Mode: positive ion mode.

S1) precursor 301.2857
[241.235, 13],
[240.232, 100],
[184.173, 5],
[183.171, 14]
[M+H]+ of C17H36N2O2; probably lauramidopropyl dimethylamine oxide, CCCCCCCCCCCC(=O)NCCC[N+](C)(C)[O-] or a near isomer. Likely class: Fatty Acyls. (p = 0.76). It comes off at 382 s.
Candidates for C17H36N2O2 [M+H]+, with the chance of each: lauramidopropyl dimethylamine oxide, CCCCCCCCCCCC(=O)NCCC[N+](C)(C)[O-] (0.76); something else (0.24)
Annotated peaks: 240.232: C15H30NO+ (C2H7NO lost)

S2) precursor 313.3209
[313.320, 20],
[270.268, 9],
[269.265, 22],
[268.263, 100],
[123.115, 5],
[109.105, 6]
[M+H]+ of C19H40N2O; probably N-[3-(dimethylamino)propyl]tetradecanamide, CCCCCCCCCCCCCC(=O)NCCCN(C)C or a near isomer. Likely class: Fatty Acyls. (p = 0.80). It comes off at 427 s.
Candidates for C19H40N2O [M+H]+, with the chance of each: N-[3-(dimethylamino)propyl]tetradecanamide, CCCCCCCCCCCCCC(=O)NCCCN(C)C (0.80); something else (0.20)
Annotated peaks: 313.320: C19H41N2O+ precursor; 268.263: C17H34NO+ (C2H7N lost); 123.115: C9H15+

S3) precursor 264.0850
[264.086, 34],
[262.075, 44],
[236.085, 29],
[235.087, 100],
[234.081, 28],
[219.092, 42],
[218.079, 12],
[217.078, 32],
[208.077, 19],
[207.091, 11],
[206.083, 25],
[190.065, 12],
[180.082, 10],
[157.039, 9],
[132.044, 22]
Probably not a sample metabolite as such: calcium adduct ion, CaC11H18N3S+. (p = 0.65). It comes off at 393 s.

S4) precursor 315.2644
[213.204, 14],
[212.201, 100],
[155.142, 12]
Tentatively 2-[3-(decanoylamino)propyl-dimethylazaniumyl]acetate, CCCCCCCCCC(=O)NCCC[N+](C)(C)CC(=O)[O-] (C17H34N2O3, [M+H]+). (p = 0.54). It comes off at 328 s.
Candidates for C17H34N2O3 [M+H]+, with the chance of each: 2-[3-(decanoylamino)propyl-dimethylazaniumyl]acetate, CCCCCCCCCC(=O)NCCC[N+](C)(C)CC(=O)[O-] (0.54); something else (0.46)
Annotated peaks: 212.201: C13H26NO+; 155.142: C10H19O+

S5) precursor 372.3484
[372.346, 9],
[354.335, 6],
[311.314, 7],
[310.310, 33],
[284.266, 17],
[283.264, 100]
C22H46NO3+; most likely C22H45NO3 as [M+H]+. No structure assigned. (p = 0.82). It comes off at 500 s.
Candidates for C22H46NO3 [M]+, with the chance of each: 2-hexadecanoyloxyethyl-(2-hydroxyethyl)-dimethylazanium, CCCCCCCCCCCCCCCC(=O)OCC[N+](C)(C)CCO (0.11); something else (0.89)
Annotated peaks: 372.346: C22H46NO3+ precursor; 354.335: C22H44NO2+ (H2O lost); 310.310: C20H40NO+ (C2H6O2 lost); 283.264: C18H35O2+ (C4H11NO lost)

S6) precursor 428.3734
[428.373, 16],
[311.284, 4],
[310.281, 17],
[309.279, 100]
Tentatively CCCCCCCCC=CCCCCCCCC(=O)OCC[N+](C)(CCO)CCO or a related isomer (C25H50NO4, [M]+). (p = 0.59). It comes off at 500 s.
Candidates for C25H50NO4 [M]+, with the chance of each: CCCCCCCCC=CCCCCCCCC(=O)OCC[N+](C)(CCO)CCO (0.59); something else (0.41)
Annotated peaks: 428.373: C25H50NO4+ precursor; 309.279: C20H37O2+

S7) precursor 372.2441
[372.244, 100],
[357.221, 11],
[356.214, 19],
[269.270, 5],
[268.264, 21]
Ion formula C25H30N3+; adduct and structure open. A better scan would help confirm this. (p = 0.94). It comes off at 430 s.
Annotated peaks: 372.244: C25H30N3+ precursor; 356.214: C24H26N3+ (CH4 lost)

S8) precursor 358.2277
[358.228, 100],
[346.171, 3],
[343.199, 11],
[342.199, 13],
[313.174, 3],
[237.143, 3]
Tentative composition C24H28N3+. It comes off at 408 s.

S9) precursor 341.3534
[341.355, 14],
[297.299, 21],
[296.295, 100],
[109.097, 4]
[M+H]+ of C21H44N2O; probably N-[3-(dimethylamino)propyl]hexadecanamide, CCCCCCCCCCCCCCCC(=O)NCCCN(C)C or a near isomer. Likely class: Fatty Acyls. (p = 0.74). It comes off at 474 s.
Candidates for C21H44N2O [M+H]+, with the chance of each: N-[3-(dimethylamino)propyl]hexadecanamide, CCCCCCCCCCCCCCCC(=O)NCCCN(C)C (0.74); something else (0.26)
Annotated peaks: 341.355: C21H45N2O+ precursor; 296.295: C19H38NO+ (C2H7N lost)

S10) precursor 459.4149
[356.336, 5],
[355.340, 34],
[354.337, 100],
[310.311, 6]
C26H55N2O4+; most likely C26H54N2O4 as [M+H]+. No structure assigned. (p = 0.83). It comes off at 494 s.
Candidates for C26H54N2O4 [M+H]+, with the chance of each: CCCCCCCCCCCCCCCCCC(=O)N(CCO)CCN(CCO)CCO (in silico) (0.22); something else (0.78)
Annotated peaks: 354.337: C22H44NO2+; 310.311: C20H40NO+

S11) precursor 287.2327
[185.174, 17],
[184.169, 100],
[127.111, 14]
Likely carboxymethyl-dimethyl-[3-(octanoylamino)propyl]azanium, CCCCCCCC(=O)NCCC[N+](C)(C)CC(=O)[O-] (C15H30N2O3, [M+H]+). (p = 0.82). It comes off at 272 s.
Candidates for C15H30N2O3 [M+H]+, with the chance of each: carboxymethyl-dimethyl-[3-(octanoylamino)propyl]azanium, CCCCCCCC(=O)NCCC[N+](C)(C)CC(=O)[O-] (0.82); something else (0.18)
Annotated peaks: 184.169: C11H22NO+; 127.111: C8H15O+

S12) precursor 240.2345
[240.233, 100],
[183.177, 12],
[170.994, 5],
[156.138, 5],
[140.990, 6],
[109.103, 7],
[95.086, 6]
C15H30NO+; most likely C15H29NO as [M+H]+. No structure assigned. It comes off at 376 s.

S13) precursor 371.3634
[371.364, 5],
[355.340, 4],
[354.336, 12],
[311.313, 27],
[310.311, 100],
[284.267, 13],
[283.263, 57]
C22H47N2O2+; most likely C22H46N2O2 as [M+H]+. No structure assigned. (p = 0.98). It comes off at 498 s.
Candidates for C22H46N2O2 [M+H]+, with the chance of each: N-[2-(2-hydroxyethylamino)ethyl]octadecanamide, CCCCCCCCCCCCCCCCCC(=O)NCCNCCO (0.30); N-(2-aminoethyl)-N-(2-hydroxyethyl)octadecanamide, CCCCCCCCCCCCCCCCCC(=O)N(CCN)CCO (0.03); something else (0.67)
Annotated peaks: 371.364: C22H47N2O2+ precursor; 354.336: C22H44NO2+ (NH3 lost); 310.311: C20H40NO+ (C2H7NO lost); 283.263: C18H35O2+ (C4H12N2 lost)

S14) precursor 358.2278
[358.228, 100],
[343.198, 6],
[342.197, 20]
Ion formula C24H28N3+; adduct and structure open. (p = 0.91). It comes off at 409 s.
Candidates for C24H28N3 [M]+, with the chance of each: CNc1ccc(C(=C2C=CC(=[N+](C)C)C=C2)c2ccc(N(C)C)cc2)cc1 (0.18); something else (0.82)
Annotated peaks: 358.228: C24H28N3+ precursor; 342.197: C23H24N3+ (CH4 lost)

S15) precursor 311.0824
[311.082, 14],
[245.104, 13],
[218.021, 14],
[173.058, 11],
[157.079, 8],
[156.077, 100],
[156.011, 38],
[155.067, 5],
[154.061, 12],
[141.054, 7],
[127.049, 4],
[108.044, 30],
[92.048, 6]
Likely Sulfadimethoxine, COc1cc(NS(=O)(=O)c2ccc(N)cc2)nc(OC)n1 (C12H14N4O4S, [M+H]+). Likely class: Benzene and substituted derivatives. (p = 0.78). It comes off at 290 s.
Candidates for C12H14N4O4S [M+H]+, with the chance of each: Sulfadimethoxine, COc1cc(NS(=O)(=O)c2ccc(N)cc2)nc(OC)n1 (0.78); sulphamoprine, COc1cc(OC)nc(NS(=O)(=O)c2ccc(N)cc2)n1 (0.09); Sulfadoxine, COc1ncnc(NS(=O)(=O)c2ccc(N)cc2)c1OC (0.05); something else (0.08)
Annotated peaks: 311.082: C12H15N4O4S+ precursor; 245.104: C12H13N4O2+ (H2O2S lost); 156.077: C6H10N3O2+; 156.011: C6H6NO2S+; 154.061: C6H8N3O2+; 141.054: C7H9O3+; 127.049: C5H7N2O2+; 108.044: C6H6NO+; 92.048: C6H6N+

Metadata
Source given for the study: Homo sapiens
Acquired on: maXis
Health: no asthma
Material: child mattress dust
Dataset: Mattress Dust
Tags: asthma
MassIVE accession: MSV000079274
